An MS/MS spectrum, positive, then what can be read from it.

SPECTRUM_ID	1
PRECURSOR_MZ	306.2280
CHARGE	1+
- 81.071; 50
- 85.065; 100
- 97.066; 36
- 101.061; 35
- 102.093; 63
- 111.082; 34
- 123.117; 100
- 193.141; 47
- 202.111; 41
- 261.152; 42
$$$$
Ion C15H32NO5+, likely [M+NH4]+ of C15H28O5; structure open. tR 2.8 min.

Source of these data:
Listed for the study as a whole: Homo sapiens, environmental samples
Acquired on: Orbitrap (Q-Exactive)
Study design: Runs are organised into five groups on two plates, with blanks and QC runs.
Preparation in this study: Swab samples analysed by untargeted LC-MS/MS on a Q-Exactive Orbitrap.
Material: swab
Repository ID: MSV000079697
